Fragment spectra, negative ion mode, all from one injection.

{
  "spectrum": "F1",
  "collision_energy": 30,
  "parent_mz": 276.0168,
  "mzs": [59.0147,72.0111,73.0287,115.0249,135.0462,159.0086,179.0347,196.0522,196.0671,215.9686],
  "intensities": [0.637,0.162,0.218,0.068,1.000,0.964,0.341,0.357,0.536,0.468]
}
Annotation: Ion formula probably C9H10NO7S-. A better scan would help confirm this. Much of the strong signal is not assigned to this ion. tR 4.5 min.

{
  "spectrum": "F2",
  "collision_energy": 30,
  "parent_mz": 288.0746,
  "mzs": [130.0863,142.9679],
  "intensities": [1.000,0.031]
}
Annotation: Tentative formulas, best first: C8H18NO8S- (91% of fragment height); C8H20NO6P2- (91% of fragment height). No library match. tR 4.5 min.

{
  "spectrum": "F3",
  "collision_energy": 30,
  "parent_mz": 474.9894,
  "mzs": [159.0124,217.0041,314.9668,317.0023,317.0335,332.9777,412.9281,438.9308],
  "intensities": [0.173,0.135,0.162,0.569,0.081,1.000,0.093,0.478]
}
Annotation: Likely inorganic or metal-containing ion. A better scan would help confirm this. tR 4.5 min.

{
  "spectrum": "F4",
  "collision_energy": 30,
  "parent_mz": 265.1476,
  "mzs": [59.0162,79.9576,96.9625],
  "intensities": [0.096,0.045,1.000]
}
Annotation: Composition C12H25O4S-; not identified further. A better scan would help confirm this. Much of the strong signal is not assigned to this ion. tR 4.5 min.

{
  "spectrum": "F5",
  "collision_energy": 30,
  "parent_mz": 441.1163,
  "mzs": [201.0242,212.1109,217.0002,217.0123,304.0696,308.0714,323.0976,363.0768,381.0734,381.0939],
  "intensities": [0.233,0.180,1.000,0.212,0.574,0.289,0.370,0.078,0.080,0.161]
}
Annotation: Mass differences fit C2H4O2 to 381.0939. Tentative formulas, best first: C17H22N4O8P- (100% of fragment height). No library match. tR 4.5 min.

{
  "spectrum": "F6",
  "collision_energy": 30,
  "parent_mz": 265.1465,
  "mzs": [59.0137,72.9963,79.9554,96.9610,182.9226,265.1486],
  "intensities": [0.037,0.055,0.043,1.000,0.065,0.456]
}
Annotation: Likely Dodecyl sulfate, CCCCCCCCCCCCOS(=O)(=O)O or a close isomer (C12H26O4S, [M-H]-). Likely class: Organic sulfuric acids and derivatives. tR 4.6 min.
Candidates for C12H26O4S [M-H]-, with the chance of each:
- Dodecyl sulfate, CCCCCCCCCCCCOS(=O)(=O)O (48%)
- none of these (52%)
Annotated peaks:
- 96.9610 HO4S- (loss of C12H24)
- 265.1486 precursor

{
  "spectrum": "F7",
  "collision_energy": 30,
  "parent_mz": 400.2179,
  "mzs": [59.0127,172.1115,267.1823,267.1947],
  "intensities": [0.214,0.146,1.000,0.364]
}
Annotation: Ion formula probably C17H30N5O6-. A better scan would help confirm this. tR 4.6 min.

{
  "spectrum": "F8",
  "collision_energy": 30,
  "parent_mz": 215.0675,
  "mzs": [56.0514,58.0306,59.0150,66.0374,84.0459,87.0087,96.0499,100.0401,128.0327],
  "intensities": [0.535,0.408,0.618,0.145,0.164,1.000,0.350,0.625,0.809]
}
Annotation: Ion formula probably C8H11N2O5-. tR 4.7 min.
Annotated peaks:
- 56.0514 C3H6N- (loss of C5H5NO5)
- 58.0306 C2H4NO- (loss of C6H7NO4)
- 59.0150 C2H3O2- (loss of C6H8N2O3)
- 84.0459 C4H6NO- (loss of C4H5NO4)
- 87.0087 C3H3O3- (loss of C5H8N2O2)
- 100.0401 C4H6NO2- (loss of C4H5NO3)

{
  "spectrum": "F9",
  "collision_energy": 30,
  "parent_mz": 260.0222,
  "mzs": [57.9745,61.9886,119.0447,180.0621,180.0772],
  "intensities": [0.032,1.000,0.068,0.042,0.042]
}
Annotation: No confident formula. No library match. tR 4.7 min.

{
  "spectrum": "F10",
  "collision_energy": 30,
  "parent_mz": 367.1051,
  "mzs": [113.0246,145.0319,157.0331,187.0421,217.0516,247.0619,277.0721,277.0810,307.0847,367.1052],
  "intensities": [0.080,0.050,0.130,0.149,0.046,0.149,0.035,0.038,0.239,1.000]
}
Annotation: Mass differences fit C2H4O2 to 307.0847, C6H12O6 to 187.0421. Low-mass fragments fit 113.0246 C5H5O3-. Tentative formulas, best first: C14H23O9S- (90% of fragment height). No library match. tR 4.7 min.

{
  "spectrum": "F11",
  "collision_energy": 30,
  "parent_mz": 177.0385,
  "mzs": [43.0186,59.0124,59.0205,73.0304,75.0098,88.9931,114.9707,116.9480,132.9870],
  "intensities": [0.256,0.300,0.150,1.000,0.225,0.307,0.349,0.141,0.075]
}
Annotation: Ion C6H9O6-, likely [M-H]- of C6H10O6; structure open. tR 4.7 min.
Annotated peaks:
- 43.0186 C2H3O- (loss of C4H6O5)
- 59.0124 C2H3O2- (loss of C4H6O4)
- 73.0304 C3H5O2- (loss of C3H4O4)
- 75.0098 C2H3O3- (loss of C4H6O3)

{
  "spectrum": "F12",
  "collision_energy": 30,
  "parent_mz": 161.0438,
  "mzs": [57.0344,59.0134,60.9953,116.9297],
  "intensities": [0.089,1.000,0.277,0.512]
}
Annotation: Ion C6H9O5-, likely [M-H]- of C6H10O5; structure open. tR 4.7 min.
Candidates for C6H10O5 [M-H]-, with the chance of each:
- Meglutol, CC(O)(CC(=O)O)CC(=O)O (16%)
- none of these (84%)
Annotated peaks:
- 57.0344 C3H5O- (loss of C3H4O4)
- 59.0134 C2H3O2- (loss of C4H6O3)

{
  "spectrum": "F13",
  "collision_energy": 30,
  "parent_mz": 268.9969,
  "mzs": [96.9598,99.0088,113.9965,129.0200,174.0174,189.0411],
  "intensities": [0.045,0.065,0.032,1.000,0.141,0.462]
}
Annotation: Ion C7H9O9S-, likely [M-H]- of C7H10O9S; structure open. tR 4.7 min.
Candidates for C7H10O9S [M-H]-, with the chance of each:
- COC1=C(OS(=O)(=O)O)C(=O)OC1C(O)CO (in silico) (13%)
- COC1=C(OS(=O)(=O)O)C(C(O)CO)OC1=O (in silico) (8%)
- none of these (79%)
Annotated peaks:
- 96.9598 HO4S- (loss of C7H8O5)
- 99.0088 C4H3O3- (loss of C3H6O6S)
- 129.0200 C5H5O4- (loss of C2H4O5S)
- 189.0411 C7H9O6- (loss of SO3)

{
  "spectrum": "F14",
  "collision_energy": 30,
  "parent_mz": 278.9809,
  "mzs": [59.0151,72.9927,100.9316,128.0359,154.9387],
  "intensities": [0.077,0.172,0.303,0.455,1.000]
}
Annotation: Likely inorganic or metal-containing ion. A better scan would help confirm this. tR 4.7 min.

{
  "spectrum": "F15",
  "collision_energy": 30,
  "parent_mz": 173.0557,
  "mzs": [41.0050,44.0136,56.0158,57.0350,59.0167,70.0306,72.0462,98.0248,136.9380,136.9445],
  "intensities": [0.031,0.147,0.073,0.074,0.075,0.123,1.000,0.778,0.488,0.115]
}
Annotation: Ion C6H9N2O4-, likely [M-H]- of C6H10N2O4; structure open. The spectrum may be mixed. tR 4.7 min.
Candidates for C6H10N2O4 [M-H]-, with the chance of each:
- 4-(methylcarbamoylamino)-4-oxobutanoic acid, CNC(=O)NC(=O)CCC(=O)O (30%)
- O=CNCNC(=O)CCC(=O)O (in silico) (4%)
- none of these (66%)
Annotated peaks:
- 44.0136 CH2NO- (loss of C5H7NO3)
- 57.0350 C3H5O- (loss of C3H4N2O3)
- 70.0306 C3H4NO- (loss of C3H5NO3)
- 72.0462 C3H6NO- (loss of C3H3NO3)
- 98.0248 C4H4NO2- (loss of C2H5NO2)

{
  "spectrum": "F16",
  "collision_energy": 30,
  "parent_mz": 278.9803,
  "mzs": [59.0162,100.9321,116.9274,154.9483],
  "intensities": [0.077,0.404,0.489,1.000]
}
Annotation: Likely inorganic or metal-containing ion. A better scan would help confirm this. tR 4.8 min.

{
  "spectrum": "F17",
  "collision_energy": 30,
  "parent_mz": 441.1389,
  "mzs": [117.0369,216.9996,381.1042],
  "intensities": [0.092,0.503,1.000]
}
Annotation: Composition C20H25O11-; not identified further. A better scan would help confirm this. tR 4.8 min.

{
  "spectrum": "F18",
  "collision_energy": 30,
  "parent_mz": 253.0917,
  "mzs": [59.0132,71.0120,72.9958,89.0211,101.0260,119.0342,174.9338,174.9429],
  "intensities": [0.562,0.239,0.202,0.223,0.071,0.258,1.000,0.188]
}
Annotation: Ion formula probably C9H17O8-. A better scan would help confirm this. Much of the strong signal is not assigned to this ion. tR 4.8 min.

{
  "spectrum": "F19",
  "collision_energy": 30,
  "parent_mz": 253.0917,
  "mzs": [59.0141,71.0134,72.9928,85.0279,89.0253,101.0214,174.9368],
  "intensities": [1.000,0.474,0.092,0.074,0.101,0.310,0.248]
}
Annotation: Ion C9H17O8-, likely [M-H]- of C9H18O8; structure open. tR 4.8 min.
Candidates, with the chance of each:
- 2-(alpha-galactosyl)glycerol, OCC(CO)OC1OC(CO)C(O)C(O)C1O as [M-H]- (25%)
- OCC(O)COC1OC(CO)C(O)C(O)C1O as [M-H]- (16%)
- Eleutheroside C, CCOC1OC(CO)C(O)C(O)C1O as [M+HCOO]- (3%)
- none of these (56%)
Annotated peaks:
- 59.0141 C2H3O2- (loss of C7H14O6)
- 71.0134 C3H3O2- (loss of C6H14O6)
- 72.9928 C2HO3- (loss of C7H16O5)
- 89.0253 C3H5O3- (loss of C6H12O5)

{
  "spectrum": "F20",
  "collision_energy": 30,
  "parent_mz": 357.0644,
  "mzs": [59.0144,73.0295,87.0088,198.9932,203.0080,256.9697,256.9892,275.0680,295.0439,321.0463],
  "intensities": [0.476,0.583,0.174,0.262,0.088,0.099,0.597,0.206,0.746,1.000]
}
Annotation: Low-mass fragments fit 87.0088 C3H3O3-, 73.0295 C3H5O2-, 59.0144 C2H3O2-. Tentative formulas, best first: C16H13N4O4S- (95% of fragment height). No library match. tR 4.8 min.

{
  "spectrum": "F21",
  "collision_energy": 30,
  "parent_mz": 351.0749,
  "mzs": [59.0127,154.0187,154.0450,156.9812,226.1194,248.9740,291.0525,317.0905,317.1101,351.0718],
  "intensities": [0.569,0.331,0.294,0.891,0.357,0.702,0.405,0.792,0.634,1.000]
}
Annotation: Mass differences fit C2H4O2 to 291.0525. Low-mass fragments fit 59.0127 C2H3O2-. No confident formula. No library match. tR 4.8 min.

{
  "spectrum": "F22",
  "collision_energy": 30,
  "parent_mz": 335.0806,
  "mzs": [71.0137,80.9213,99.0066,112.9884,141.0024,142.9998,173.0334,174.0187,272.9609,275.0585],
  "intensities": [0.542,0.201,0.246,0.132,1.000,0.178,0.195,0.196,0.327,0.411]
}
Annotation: Mass differences fit C2H4O2 to 275.0585. Low-mass fragments fit 71.0137 C3H3O2-. No confident formula. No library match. tR 4.9 min.

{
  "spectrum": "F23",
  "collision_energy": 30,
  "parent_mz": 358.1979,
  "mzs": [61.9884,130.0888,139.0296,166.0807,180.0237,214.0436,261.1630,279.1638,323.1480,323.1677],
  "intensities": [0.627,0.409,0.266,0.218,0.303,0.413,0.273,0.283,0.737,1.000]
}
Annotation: Composition C16H28N3O6-; not identified further. A better scan would help confirm this. Much of the strong signal is not assigned to this ion. The spectrum may be mixed. tR 4.9 min.

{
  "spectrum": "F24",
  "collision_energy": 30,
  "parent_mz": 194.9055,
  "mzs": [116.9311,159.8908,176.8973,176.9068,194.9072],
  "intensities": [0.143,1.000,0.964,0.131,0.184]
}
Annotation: Likely inorganic or metal-containing ion. tR 4.9 min.

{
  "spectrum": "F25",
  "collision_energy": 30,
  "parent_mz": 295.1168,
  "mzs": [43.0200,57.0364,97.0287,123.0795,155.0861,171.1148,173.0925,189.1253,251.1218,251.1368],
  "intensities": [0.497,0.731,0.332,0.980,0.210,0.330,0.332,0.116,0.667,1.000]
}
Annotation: Ion formula probably C15H19O6-. A better scan would help confirm this. Much of the strong signal is not assigned to this ion. tR 4.9 min.

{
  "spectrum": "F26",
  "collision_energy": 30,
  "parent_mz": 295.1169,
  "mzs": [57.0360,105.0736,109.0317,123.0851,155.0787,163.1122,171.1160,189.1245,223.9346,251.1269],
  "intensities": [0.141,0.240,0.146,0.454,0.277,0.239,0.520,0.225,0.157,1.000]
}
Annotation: Ion formula probably C15H19O6-. A better scan would help confirm this. Much of the strong signal is not assigned to this ion. tR 4.9 min.

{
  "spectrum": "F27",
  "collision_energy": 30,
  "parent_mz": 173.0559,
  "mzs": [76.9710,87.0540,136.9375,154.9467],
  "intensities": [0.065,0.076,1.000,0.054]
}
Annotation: Composition C6H9N2O4-; not identified further. A better scan would help confirm this. Much of the strong signal is not assigned to this ion. The spectrum may be mixed. tR 4.9 min.

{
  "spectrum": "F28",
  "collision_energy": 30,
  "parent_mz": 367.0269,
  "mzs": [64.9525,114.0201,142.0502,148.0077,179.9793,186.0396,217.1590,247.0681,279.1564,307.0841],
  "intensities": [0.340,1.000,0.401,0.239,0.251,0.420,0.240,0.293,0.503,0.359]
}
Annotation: Low-mass fragments fit 114.0201 C4H4NO3-. No confident formula. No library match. tR 4.9 min.

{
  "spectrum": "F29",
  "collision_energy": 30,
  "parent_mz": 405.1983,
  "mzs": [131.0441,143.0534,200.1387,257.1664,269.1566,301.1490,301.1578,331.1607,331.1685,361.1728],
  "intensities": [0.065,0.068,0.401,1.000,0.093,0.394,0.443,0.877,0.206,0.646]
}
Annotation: Ion formula probably C16H29N4O8-. This ion alone may not settle the call. tR 5.0 min.
Annotated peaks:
- 200.1387 C9H18N3O2-
- 331.1607 C13H23N4O6- (loss of C3H6O2)
- 361.1728 C14H25N4O7- (loss of C2H4O)

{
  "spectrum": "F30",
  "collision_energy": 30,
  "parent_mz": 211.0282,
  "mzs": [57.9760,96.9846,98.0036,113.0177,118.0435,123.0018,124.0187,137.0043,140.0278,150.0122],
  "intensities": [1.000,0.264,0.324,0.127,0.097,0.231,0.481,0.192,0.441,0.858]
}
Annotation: Ion C7H7N4O2S-, likely [M-H]- of C7H8N4O2S; structure open. tR 5.0 min.
Annotated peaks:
- 57.9760 CNS- (loss of C6H7N3O2)
- 113.0177 C4H5N2S- (loss of C3H2N2O2)
- 123.0018 C5H3N2S- (loss of C2H4N2O2)
- 140.0278 C5H6N3S- (loss of C2HNO2)
- 150.0122 C6H4N3S- (loss of CH3NO2)

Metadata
MS platform: ABI Sciex 6600 TripleTOF
Method: HILIC, negative mode
Run type: pooled QC
Sample: chromatography: HILIC; ACQUITY UPLC BEH Amide (100 x 2.1mm,1.7um); material: Holobiont; sample source: holobiont
Study: Lineage-Specific Thermal Tolerance Mechanisms in Stony and Soft Corals: Insights from Photophysiology and Metabolomics
